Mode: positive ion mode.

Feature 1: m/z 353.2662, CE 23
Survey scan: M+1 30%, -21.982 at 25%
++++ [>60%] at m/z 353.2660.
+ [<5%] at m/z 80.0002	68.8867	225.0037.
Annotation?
Reads as siloxane background ion. A better scan would help confirm this. Elutes at 317 s.

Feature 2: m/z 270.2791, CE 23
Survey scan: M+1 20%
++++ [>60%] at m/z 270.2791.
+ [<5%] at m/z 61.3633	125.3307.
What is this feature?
Tentative composition C17H36NO+. A better scan would help confirm this. Elutes at 317 s.

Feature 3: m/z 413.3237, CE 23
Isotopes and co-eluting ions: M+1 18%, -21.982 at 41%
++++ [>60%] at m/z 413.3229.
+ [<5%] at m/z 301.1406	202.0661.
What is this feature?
Ion formula C22H46NaO5+; adduct and structure open. This ion alone may not settle the call. Elutes at 318 s.

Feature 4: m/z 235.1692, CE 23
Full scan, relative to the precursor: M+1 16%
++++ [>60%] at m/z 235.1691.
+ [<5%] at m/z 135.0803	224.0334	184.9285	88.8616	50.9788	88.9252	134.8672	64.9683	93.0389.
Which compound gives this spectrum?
Tentative composition C15H23O2+. Elutes at 318 s.

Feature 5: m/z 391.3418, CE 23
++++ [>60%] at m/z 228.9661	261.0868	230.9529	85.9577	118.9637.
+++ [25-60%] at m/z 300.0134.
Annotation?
Ion formula C22H47O5+; adduct and structure open. A better scan would help confirm this. Much of the strong signal is not assigned to this ion. The spectrum may be mixed. Elutes at 319 s.

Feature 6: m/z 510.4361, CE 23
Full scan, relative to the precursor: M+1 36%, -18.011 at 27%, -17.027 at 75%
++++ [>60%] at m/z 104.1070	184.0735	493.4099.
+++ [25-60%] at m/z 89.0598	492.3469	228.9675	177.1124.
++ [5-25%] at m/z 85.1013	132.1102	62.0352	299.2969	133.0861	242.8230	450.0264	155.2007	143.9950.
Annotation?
Neutral losses: NH3 to 493.4099. Elutes at 319 s.

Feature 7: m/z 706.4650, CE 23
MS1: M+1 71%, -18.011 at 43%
++++ [>60%] at m/z 184.0733 [C5H15NO4P+].
+++ [25-60%] at m/z 706.4643 [precursor].
What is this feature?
Ion formula C36H69NO10P+; adduct and structure open. Elutes at 319 s.

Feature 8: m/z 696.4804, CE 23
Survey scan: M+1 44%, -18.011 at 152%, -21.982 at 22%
++++ [>60%] at m/z 184.0733 [C5H15NO4P+].
+++ [25-60%] at m/z 664.4535 [C34H67NO9P+ (CH4O lost)].
++ [5-25%] at m/z 228.9716	617.3299	307.2728	259.9890.
What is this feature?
Tentative composition C35H71NO10P+. This ion alone may not settle the call. Elutes at 321 s.

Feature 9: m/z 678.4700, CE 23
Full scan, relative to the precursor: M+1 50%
++++ [>60%] at m/z 184.0734 [C5H15NO4P+].
+++ [25-60%] at m/z 678.4695 [precursor].
Which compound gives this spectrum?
Tentative composition C35H69NO9P+. Elutes at 321 s.

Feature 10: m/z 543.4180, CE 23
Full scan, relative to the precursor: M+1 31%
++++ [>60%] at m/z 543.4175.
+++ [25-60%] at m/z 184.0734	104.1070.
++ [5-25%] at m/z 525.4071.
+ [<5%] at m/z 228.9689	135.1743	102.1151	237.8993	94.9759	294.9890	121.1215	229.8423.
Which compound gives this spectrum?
Neutral losses: H2O to 525.4071. Candidate ion formulas, none certain: C30H59N2O4S+, score 0.55. If right, neutral C30H58N2O4S, [M+H]+. Under C30H59N2O4S+: fragment formulas: 525.4071 C30H57N2O3S+, 104.1070 C5H14NO+. Elutes at 322 s.

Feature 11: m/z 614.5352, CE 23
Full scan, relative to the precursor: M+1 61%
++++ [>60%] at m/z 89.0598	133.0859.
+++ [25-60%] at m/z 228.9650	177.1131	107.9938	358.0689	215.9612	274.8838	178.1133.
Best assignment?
Ion formula C36H72NO6+; adduct and structure open. A better scan would help confirm this. Elutes at 323 s.

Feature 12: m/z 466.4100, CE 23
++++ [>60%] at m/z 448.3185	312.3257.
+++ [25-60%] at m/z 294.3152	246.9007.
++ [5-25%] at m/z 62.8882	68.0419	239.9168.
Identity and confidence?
Tentative composition C25H56NO6+. A better scan would help confirm this. The spectrum may be mixed. Elutes at 323 s.

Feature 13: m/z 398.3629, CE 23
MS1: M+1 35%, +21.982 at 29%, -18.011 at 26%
++++ [>60%] at m/z 398.3632 [precursor]	134.1175 [C6H16NO2+]	380.3521 [C24H46NO2+ (H2O lost)].
+++ [25-60%] at m/z 116.1069 [C6H14NO+].
++ [5-25%] at m/z 323.2951 [C21H39O2+ (C3H9NO lost)].
+ [<5%] at m/z 98.0966 [C6H12N+]	101.1334 [C7H17+].
What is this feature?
Tentatively the lipid FA 18:1 amide of diisopropanolamine (C24H47NO3, [M+H]+). Elutes at 324 s.

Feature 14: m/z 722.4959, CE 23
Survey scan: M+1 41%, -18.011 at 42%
++++ [>60%] at m/z 184.0734 [C5H15NO4P+].
+++ [25-60%] at m/z 690.4711 [C36H69NO9P+ (CH4O lost)].
++ [5-25%] at m/z 368.0391	207.1574	450.9980	293.2502.
Best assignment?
Tentative composition C37H73NO10P+. Elutes at 325 s.

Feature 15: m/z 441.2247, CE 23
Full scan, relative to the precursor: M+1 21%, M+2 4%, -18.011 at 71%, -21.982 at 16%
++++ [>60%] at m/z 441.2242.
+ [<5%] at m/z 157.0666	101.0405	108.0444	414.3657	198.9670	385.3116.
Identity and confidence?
Tentative composition C24H34NaO6+. This ion alone may not settle the call. Elutes at 325 s.

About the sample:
Source: Homo sapiens
Acquired on: Thermo Orbitrap Exploris 240
Time: 24 hours post infection
Strain: HFF-hTERT fibroblasts
Treatment: mock infection
Material: cultured fibroblast cells
Sample: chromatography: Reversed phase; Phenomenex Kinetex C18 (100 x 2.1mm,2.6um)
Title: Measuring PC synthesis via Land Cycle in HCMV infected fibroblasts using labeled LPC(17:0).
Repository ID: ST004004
